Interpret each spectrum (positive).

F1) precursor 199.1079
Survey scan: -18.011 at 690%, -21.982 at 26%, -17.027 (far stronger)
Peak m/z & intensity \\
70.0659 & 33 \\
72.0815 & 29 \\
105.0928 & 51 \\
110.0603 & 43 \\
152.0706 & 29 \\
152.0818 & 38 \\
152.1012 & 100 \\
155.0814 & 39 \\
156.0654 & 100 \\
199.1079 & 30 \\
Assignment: Best ion formula, uncertain: C9H15N2O3+. Possibly formed in the source. It comes off at 7.7 min. CE 30.
Assigned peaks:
  70.0659 = C4H8N+ (loss of C5H7NO3)
  72.0815 = C4H10N+ (loss of C5H5NO3)
  110.0603 = C6H8NO+ (loss of C3H7NO2)
  152.0706 = C8H10NO2+ (loss of CH5NO)
  155.0814 = C7H11N2O2+ (loss of C2H4O)
  156.0654 = C7H10NO3+ (loss of C2H5N)
  199.1079 = C9H15N2O3+ (precursor)

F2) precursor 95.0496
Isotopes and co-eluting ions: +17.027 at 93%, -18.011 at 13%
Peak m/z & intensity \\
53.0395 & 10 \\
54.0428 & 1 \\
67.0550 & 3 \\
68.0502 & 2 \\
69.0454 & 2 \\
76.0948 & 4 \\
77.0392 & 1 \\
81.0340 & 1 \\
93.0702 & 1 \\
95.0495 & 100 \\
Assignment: Neutral losses: CO to 67.0550, C2H2O to 53.0395. Small ions: 81.0340 C5H5O+, 77.0392 C6H5+, 67.0550 C5H7+. It comes off at 7.7 min. CE 30.

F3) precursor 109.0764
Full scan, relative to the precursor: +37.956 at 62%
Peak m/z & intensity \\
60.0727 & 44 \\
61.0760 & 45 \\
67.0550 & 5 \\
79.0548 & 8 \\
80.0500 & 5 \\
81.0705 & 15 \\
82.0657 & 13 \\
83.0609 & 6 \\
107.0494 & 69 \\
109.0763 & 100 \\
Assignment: Likely formula C6H8N2 ([M+H]+, ion C6H9N2+). It comes off at 7.5 min. CE 30.

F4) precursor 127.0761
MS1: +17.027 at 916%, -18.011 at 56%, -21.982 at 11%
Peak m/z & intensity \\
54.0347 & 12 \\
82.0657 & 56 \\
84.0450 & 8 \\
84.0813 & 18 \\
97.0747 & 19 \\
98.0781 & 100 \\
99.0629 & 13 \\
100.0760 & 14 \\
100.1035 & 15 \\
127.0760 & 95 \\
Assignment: Small ions: 84.0450 C4H6NO+, 82.0657 C5H8N+. It comes off at 7.7 min. CE 30.

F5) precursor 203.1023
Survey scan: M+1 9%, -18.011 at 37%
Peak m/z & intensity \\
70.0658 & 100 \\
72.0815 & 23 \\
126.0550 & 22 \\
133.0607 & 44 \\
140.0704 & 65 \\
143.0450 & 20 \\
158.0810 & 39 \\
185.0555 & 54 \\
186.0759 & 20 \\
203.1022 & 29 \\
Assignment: Likely formula C8H14N2O4 ([M+H]+, ion C8H15N2O4+). Class: Carboxylic acids and derivatives. It comes off at 7.4 min. CE 30.
Assigned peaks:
  70.0658 = C4H8N+ (loss of C4H7NO4)
  72.0815 = C4H10N+ (loss of C4H5NO4)
  126.0550 = C6H8NO2+ (loss of C2H7NO2)
  133.0607 = C4H9N2O3+ (loss of C4H6O)
  140.0704 = C7H10NO2+ (loss of CH5NO2)
  143.0450 = C5H7N2O3+ (loss of C3H8O)
  158.0810 = C7H12NO3+ (loss of CH3NO)
  186.0759 = C8H12NO4+ (loss of NH3)
  203.1022 = C8H15N2O4+ (precursor)

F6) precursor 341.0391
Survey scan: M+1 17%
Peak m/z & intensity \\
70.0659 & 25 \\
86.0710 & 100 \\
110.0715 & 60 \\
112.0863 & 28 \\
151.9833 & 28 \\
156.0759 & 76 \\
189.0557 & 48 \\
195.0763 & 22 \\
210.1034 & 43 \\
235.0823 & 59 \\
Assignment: Small ions: 110.0715 C5H8N3+, 86.0710 C3H8N3+. Often a marker: 110.0715 (histidine immonium); isomers are possible. It comes off at 7.6 min. CE 30.

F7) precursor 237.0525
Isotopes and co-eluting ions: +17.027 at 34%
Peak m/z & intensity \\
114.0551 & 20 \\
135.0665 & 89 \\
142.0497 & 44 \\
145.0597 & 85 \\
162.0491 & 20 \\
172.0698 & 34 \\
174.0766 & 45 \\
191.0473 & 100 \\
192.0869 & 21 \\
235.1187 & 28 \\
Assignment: Neutral losses: CH2O2 to 191.0473. Small ions: 174.0766 C7H12NO4+, 142.0497 C6H8NO3+, 135.0665 C6H7N4+, 114.0551 C5H8NO2+. It comes off at 7.5 min. CE 30.

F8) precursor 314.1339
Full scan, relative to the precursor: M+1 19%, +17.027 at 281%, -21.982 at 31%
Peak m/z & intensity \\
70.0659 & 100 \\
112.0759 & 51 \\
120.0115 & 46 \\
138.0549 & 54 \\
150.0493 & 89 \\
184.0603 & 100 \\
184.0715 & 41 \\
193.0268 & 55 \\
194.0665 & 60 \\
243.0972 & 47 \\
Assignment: Small ions: 138.0549 C7H8NO2+, 112.0759 C6H10NO+. It comes off at 7.8 min. CE 30.

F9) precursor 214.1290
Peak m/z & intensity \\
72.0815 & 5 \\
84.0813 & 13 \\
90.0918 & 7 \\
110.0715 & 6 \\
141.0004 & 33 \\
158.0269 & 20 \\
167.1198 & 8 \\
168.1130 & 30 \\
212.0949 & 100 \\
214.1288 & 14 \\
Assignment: Small ions: 168.1130 C8H14N3O+, 110.0715 C5H8N3+, 90.0918 C4H12NO+. The spectrum may be mixed. It comes off at 7.6 min. CE 30.

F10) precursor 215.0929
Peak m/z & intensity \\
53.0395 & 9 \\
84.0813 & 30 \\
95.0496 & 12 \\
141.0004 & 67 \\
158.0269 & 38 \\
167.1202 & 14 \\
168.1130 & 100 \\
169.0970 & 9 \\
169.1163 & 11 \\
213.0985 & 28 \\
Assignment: Small ions: 95.0496 C6H7O+. The spectrum may be mixed. It comes off at 7.7 min. CE 30.

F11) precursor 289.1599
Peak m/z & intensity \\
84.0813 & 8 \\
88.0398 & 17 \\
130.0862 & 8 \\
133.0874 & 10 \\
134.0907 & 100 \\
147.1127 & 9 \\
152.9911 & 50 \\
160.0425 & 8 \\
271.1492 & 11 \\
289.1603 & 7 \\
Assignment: Neutral losses: H2O to 271.1492. Small ions: 147.1127 C6H15N2O2+, 130.0862 C6H12NO2+, 88.0398 C3H6NO2+, 84.0813 C5H10N+. It comes off at 7.6 min. CE 30.

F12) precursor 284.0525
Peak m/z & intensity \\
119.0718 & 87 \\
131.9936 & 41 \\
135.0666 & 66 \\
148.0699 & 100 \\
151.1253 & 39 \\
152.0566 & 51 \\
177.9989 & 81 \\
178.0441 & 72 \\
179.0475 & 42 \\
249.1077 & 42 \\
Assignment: Small ions: 135.0666 C6H7N4+. The spectrum may be mixed. It comes off at 7.6 min. CE 30.

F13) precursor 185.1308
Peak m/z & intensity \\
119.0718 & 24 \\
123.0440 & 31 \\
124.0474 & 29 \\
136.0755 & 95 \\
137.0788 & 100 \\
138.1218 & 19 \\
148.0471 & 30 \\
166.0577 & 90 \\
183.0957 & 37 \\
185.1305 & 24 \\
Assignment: Not annotated. The spectrum may be mixed. It comes off at 7.5 min. CE 30.

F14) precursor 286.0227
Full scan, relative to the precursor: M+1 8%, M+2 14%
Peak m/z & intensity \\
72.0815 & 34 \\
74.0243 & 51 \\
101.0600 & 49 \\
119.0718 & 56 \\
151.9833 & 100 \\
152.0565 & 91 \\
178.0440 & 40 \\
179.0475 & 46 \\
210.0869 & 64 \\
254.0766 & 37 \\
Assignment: Small ions: 101.0600 C5H9O2+, 74.0243 C2H4NO2+, 72.0815 C4H10N+. It comes off at 7.5 min. CE 30.

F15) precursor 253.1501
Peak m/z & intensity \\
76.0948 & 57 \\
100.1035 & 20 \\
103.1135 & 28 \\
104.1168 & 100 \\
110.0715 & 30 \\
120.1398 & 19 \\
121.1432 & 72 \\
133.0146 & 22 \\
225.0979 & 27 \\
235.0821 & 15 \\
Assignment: Small ions: 110.0715 C5H8N3+. Often a marker: 110.0715 (histidine immonium); isomers are possible. It comes off at 7.7 min. CE 30.

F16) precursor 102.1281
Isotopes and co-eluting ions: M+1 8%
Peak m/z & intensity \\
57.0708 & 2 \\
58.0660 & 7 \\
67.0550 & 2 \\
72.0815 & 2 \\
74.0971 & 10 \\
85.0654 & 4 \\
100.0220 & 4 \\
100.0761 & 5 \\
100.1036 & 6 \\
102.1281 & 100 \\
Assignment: Best ion formula, uncertain: C6H16N+. The call may need more than this one scan. It comes off at 7.7 min. CE 30.

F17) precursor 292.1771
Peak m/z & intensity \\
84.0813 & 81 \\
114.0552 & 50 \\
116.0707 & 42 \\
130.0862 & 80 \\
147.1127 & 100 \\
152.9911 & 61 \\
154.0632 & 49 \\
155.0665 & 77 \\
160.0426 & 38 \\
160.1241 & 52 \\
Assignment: Small ions: 147.1127 C6H15N2O2+, 130.0862 C6H12NO2+, 116.0707 C5H10NO2+, 114.0552 C5H8NO2+, 84.0813 C5H10N+. Often a marker: 84.0813 (lysine or pipecolate immonium); isomers are possible. The spectrum may be mixed. It comes off at 7.5 min. CE 30.

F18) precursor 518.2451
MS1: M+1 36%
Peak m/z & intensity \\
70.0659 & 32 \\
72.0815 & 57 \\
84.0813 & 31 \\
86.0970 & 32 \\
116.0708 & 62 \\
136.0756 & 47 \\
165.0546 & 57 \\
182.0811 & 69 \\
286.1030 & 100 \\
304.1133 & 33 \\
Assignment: Small ions: 136.0756 C8H10NO+, 116.0708 C5H10NO2+, 86.0970 C5H12N+, 84.0813 C5H10N+, 72.0815 C4H10N+, 70.0659 C4H8N+. Often a marker: 136.0756 (tyrosine immonium), 86.0970 (leucine or isoleucine immonium), 84.0813 (lysine or pipecolate immonium); isomers are possible. It comes off at 7.7 min. CE 30.

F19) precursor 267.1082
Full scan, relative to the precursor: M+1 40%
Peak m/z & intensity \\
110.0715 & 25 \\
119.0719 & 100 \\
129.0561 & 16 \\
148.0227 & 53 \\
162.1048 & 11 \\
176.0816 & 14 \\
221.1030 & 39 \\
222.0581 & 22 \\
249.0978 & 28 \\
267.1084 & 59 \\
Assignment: Neutral losses: H2O to 249.0978, CH2O2 to 221.1030. Small ions: 110.0715 C5H8N3+. Often a marker: 110.0715 (histidine immonium); isomers are possible. It comes off at 7.6 min. CE 30.

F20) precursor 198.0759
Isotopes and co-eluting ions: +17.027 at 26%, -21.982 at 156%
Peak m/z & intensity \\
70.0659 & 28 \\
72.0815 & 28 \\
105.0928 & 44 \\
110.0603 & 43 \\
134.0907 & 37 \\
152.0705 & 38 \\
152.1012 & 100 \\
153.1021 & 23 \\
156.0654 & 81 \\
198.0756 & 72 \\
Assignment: Best ion formula, uncertain: C9H12NO4+. It comes off at 7.6 min. CE 30.

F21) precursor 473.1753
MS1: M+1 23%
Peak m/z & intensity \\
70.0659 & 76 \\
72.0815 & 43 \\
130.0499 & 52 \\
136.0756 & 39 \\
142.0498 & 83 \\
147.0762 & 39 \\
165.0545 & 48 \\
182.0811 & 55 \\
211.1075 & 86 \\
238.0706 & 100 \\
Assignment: Small ions: 147.0762 C5H11N2O3+, 142.0498 C6H8NO3+, 136.0756 C8H10NO+, 130.0499 C5H8NO3+, 72.0815 C4H10N+, 70.0659 C4H8N+. Often a marker: 136.0756 (tyrosine immonium), 70.0659 (proline immonium); isomers are possible. Tentative formulas, best first: C20H29N2O11+, score 0.38. It comes off at 7.7 min. CE 30.

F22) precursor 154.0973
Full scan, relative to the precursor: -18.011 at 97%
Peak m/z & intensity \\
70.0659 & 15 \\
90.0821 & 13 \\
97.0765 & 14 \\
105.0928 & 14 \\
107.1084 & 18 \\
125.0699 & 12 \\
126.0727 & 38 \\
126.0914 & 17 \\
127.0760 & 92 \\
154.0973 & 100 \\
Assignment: Likely formula C7H11N3O ([M+H]+, ion C7H12N3O+). It comes off at 7.6 min. CE 30.

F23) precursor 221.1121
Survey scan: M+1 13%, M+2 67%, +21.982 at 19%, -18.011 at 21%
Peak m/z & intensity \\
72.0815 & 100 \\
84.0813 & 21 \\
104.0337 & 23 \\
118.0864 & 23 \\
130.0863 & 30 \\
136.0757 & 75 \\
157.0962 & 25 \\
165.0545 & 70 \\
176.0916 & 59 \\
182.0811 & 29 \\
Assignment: Best ion formula, uncertain: C8H17N2O5+. Another ion of the same compound would help confirm this. It comes off at 7.6 min. CE 30.
Assigned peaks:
  72.0815 = C4H10N+ (loss of C4H7NO5)
  84.0813 = C5H10N+ (loss of C3H7NO5)
  104.0337 = C3H6NO3+ (loss of C5H11NO2)
  118.0864 = C5H12NO2+ (loss of C3H5NO3)
  130.0863 = C6H12NO2+ (loss of C2H5NO3)
  176.0916 = C7H14NO4+ (loss of CH3NO)

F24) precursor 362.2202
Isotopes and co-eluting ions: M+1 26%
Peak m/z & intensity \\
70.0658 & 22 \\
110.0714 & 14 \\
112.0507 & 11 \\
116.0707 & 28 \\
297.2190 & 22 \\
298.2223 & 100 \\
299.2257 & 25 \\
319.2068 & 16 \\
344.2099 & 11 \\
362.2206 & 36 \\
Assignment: Neutral losses: H2O to 344.2099. Small ions: 116.0707 C5H10NO2+, 112.0507 C4H6N3O+, 110.0714 C5H8N3+, 70.0658 C4H8N+. Often a marker: 70.0658 (proline immonium); isomers are possible. It comes off at 7.5 min. CE 30.

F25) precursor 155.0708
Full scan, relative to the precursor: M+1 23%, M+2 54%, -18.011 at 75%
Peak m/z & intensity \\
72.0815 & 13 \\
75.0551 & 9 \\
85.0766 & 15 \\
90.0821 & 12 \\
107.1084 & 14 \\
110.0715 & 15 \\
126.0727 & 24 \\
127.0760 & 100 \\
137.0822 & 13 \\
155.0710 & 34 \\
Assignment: Neutral losses: CO to 127.0760. Small ions: 127.0760 C7H11O2+, 110.0715 C5H8N3+, 85.0766 C4H9N2+, 75.0551 C2H7N2O+. It comes off at 7.7 min. CE 30.

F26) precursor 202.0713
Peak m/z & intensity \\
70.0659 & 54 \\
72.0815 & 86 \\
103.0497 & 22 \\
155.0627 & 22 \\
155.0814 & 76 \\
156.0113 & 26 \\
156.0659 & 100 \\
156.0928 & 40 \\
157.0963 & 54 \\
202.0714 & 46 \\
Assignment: Neutral losses: CH2O2 to 156.0659. Small ions: 156.0659 C7H10NO3+, 72.0815 C4H10N+, 70.0659 C4H8N+. Often a marker: 70.0659 (proline immonium); isomers are possible. The spectrum may be mixed. It comes off at 7.8 min. CE 30.

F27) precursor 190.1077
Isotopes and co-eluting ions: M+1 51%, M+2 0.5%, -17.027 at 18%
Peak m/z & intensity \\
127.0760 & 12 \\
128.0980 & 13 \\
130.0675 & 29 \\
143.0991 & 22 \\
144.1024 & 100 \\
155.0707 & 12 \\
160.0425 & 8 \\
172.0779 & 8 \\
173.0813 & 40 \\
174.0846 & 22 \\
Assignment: Neutral losses: NH3 to 173.0813, H2O + NH3 to 155.0707, CH2O2 to 144.1024. Small ions: 173.0813 C8H13O4+, 144.1024 C7H14NO2+, 127.0760 C7H11O2+. It comes off at 7.6 min. CE 30.

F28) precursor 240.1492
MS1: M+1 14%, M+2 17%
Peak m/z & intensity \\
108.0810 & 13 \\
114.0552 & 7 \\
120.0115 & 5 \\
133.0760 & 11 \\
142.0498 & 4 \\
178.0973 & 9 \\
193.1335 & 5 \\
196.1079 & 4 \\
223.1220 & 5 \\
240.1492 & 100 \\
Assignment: [M+H]+ of C15H17N3; best candidate, uncertain: Ditolylguanidine, Cc1ccccc1N=C(N)Nc1ccccc1C. It comes off at 7.7 min. CE 30.

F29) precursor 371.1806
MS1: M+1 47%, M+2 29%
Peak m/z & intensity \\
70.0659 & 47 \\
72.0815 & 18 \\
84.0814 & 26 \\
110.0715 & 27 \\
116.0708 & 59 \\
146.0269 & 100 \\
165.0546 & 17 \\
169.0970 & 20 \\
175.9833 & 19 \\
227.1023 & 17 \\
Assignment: Small ions: 116.0708 C5H10NO2+, 110.0715 C5H8N3+, 84.0814 C5H10N+, 72.0815 C4H10N+, 70.0659 C4H8N+. Often a marker: 110.0715 (histidine immonium), 84.0814 (lysine or pipecolate immonium), 70.0659 (proline immonium); isomers are possible. It comes off at 7.7 min. CE 30.

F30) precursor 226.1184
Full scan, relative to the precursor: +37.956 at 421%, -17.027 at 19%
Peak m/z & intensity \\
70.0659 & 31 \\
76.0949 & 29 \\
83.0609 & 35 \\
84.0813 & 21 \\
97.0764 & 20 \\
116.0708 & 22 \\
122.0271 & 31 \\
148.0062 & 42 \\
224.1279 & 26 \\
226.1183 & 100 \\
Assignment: Best ion formula, uncertain: C10H16N3O3+. It comes off at 7.4 min. CE 30.
Assigned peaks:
  70.0659 = C4H8N+ (loss of C6H8N2O3)
  83.0609 = C4H7N2+ (loss of C6H9NO3)
  84.0813 = C5H10N+ (loss of C5H6N2O3)
  97.0764 = C5H9N2+ (loss of C5H7NO3)
  116.0708 = C5H10NO2+ (loss of C5H6N2O)
  226.1183 = C10H16N3O3+ (precursor)

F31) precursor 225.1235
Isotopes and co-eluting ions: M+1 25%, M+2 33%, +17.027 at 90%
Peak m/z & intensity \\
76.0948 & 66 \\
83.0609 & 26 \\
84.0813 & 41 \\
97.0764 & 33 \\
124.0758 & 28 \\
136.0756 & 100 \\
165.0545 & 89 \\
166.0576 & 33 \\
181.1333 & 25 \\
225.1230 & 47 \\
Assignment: Likely formula C11H16N2O3 ([M+H]+, ion C11H17N2O3+). It comes off at 7.7 min. CE 30.
Assigned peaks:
  83.0609 = C4H7N2+ (loss of C7H10O3)
  84.0813 = C5H10N+ (loss of C6H7NO3)
  97.0764 = C5H9N2+ (loss of C6H8O3)
  124.0758 = C7H10NO+ (loss of C4H7NO2)
  136.0756 = C8H10NO+ (loss of C3H7NO2)
  165.0545 = C9H9O3+ (loss of C2H8N2)
  181.1333 = C10H17N2O+ (loss of CO2)
  225.1230 = C11H17N2O3+ (precursor)

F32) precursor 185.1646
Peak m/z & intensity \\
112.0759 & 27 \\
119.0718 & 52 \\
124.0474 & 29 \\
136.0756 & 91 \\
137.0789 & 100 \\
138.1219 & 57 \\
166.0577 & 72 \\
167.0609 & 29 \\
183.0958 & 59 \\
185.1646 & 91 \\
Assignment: Best ion formula, uncertain: C10H21N2O+. Another ion of the same compound would help confirm this. Much of the strong signal is not assigned to this ion. The spectrum may be mixed. It comes off at 7.4 min. CE 30.

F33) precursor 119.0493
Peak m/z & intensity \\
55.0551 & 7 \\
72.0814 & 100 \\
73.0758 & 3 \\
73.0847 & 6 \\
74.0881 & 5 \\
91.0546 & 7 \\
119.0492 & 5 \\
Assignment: Best ion formula, uncertain: C8H7O+. Much of the strong signal is not assigned to this ion. The spectrum may be mixed. It comes off at 7.5 min. CE 30.

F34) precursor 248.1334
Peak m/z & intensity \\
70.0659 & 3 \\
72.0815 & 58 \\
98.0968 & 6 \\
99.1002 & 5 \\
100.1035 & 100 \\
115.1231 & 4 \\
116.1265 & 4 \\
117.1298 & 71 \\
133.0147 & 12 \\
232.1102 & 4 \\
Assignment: Small ions: 98.0968 C6H12N+, 72.0815 C4H10N+. It comes off at 7.6 min. CE 30.

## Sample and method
Source: Mus musculus gut microbiota
Mass spectrometer: Thermo Q Exactive Orbitrap
Treatment: 13C-inulin
Method: HILIC positive mode
Dose: 4 g/L
Time: 24 h
Material: culture medium of fecal microbiota
This injection: matrix: Media
Project: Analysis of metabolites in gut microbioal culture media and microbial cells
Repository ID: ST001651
